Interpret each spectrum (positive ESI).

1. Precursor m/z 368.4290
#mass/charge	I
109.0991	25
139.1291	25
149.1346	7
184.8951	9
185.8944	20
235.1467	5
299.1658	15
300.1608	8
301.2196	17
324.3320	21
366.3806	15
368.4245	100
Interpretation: Best ion formula, uncertain: C25H54N+. Retention 551 s.

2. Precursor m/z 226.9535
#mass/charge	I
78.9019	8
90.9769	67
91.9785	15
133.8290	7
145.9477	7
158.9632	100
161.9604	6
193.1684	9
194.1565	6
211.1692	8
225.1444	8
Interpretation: Likely inorganic or metal-containing ion. Confidence 0.80. Retention 552 s.

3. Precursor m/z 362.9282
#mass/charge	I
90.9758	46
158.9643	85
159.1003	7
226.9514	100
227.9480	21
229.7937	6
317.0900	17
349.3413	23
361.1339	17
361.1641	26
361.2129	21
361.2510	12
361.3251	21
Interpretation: Likely inorganic or metal-containing ion. Confidence 0.80. Retention 552 s.

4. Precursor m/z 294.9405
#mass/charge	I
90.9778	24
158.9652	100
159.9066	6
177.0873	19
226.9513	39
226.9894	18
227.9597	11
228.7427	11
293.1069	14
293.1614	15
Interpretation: Likely salt cluster ion: C4O4F6Na3+. Confidence 0.97. Retention 555 s.

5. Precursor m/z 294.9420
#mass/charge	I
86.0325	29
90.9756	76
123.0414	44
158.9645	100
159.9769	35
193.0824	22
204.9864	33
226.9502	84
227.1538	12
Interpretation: Likely salt cluster ion: C4O4F6Na3+. Confidence 0.97. Retention 556 s.

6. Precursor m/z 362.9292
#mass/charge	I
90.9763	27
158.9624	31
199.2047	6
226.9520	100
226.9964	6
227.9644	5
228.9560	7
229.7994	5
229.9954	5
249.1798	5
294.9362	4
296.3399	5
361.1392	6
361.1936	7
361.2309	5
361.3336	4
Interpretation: Likely inorganic or metal-containing ion. Confidence 0.80. Retention 559 s.

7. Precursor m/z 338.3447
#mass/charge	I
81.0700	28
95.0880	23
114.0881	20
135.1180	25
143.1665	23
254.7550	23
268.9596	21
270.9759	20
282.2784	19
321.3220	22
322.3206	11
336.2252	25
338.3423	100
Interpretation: Mass differences fit C4H8 to 282.2784. Fragments: 282.2784 C18H36NO+, 81.0700 C6H9+. Best ion formula, uncertain: C22H44NO+. Retention 559 s.

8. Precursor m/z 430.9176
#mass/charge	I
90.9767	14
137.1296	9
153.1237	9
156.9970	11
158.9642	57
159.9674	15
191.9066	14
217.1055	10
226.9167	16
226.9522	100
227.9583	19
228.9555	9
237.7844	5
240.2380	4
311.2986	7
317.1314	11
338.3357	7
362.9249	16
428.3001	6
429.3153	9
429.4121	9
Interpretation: Likely inorganic or metal-containing ion. Confidence 0.80. Retention 560 s.

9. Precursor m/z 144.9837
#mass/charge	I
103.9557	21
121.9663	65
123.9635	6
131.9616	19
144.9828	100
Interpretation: Likely inorganic or metal-containing ion. Confidence 0.80. Retention 562 s.

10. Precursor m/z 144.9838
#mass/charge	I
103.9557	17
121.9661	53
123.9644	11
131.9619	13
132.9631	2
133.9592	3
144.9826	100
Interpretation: Likely inorganic or metal-containing ion. Confidence 0.80. Retention 563 s.

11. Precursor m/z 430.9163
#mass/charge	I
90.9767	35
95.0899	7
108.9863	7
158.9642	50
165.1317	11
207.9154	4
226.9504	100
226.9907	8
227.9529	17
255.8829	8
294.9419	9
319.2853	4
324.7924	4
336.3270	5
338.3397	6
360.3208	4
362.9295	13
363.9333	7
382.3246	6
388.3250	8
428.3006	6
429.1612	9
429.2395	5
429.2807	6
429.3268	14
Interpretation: Likely inorganic or metal-containing ion. Confidence 0.80. Retention 565 s.

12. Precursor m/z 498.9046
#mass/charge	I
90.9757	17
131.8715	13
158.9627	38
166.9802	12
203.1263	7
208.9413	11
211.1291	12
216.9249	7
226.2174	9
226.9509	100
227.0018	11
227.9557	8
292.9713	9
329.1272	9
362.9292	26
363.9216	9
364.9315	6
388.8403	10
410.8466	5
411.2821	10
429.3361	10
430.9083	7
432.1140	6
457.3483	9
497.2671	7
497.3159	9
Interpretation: Likely inorganic or metal-containing ion. A better scan would help confirm this. Confidence 0.77. Retention 572 s.

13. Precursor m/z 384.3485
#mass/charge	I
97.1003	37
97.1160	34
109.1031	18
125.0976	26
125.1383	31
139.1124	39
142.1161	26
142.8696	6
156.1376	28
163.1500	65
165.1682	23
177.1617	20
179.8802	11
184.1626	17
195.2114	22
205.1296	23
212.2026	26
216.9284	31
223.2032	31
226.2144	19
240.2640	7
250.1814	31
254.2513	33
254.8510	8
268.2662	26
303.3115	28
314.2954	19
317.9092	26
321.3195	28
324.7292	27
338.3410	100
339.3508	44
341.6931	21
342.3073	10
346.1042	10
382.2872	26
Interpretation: Mass differences fit CH2O2 to 338.3410. Composition C23H46NO3+; not identified further. A better scan would help confirm this. Some main peaks are unassigned, so the spectrum may be mixed. Retention 572 s.

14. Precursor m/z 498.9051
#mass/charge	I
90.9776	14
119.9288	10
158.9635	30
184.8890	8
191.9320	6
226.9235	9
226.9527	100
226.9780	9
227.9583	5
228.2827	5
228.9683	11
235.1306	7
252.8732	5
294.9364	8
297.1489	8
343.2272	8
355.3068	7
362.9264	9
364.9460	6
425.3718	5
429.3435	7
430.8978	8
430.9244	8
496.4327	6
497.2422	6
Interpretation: Likely inorganic or metal-containing ion. A better scan would help confirm this. Confidence 0.69. Retention 573 s.

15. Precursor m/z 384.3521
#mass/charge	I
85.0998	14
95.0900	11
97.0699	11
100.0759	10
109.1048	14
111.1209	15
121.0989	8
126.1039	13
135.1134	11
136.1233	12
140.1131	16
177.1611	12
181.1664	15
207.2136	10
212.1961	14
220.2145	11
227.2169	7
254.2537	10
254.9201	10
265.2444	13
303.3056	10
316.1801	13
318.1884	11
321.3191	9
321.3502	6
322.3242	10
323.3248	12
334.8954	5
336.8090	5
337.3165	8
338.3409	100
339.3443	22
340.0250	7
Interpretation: Peaks explained: 338.3409 C22H44NO+, 303.3056 C22H39+, 100.0759 C5H10NO+. Best ion formula, uncertain: C23H46NO3+. Some main peaks are unassigned, so the spectrum may be mixed. Retention 575 s.

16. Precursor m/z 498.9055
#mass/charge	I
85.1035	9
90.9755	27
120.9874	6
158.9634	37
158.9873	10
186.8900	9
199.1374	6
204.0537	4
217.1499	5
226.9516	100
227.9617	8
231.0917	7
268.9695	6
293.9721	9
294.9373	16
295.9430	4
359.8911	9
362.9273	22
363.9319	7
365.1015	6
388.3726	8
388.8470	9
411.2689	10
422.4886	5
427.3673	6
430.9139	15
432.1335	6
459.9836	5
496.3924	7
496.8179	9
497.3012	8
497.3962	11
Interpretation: Likely inorganic or metal-containing ion. A better scan would help confirm this. Confidence 0.59. Retention 576 s.

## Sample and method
Species: Homo sapiens
Acquired on: maXis
Method: C18 reverse phase, ESI positive, maXis
Extract: ethanol-water (1:1)
Material: hand skin swab
Clinical group: healthy
Data set: Trace detection of skin molecules on objects Volunteers 1-11 MS/MS Data
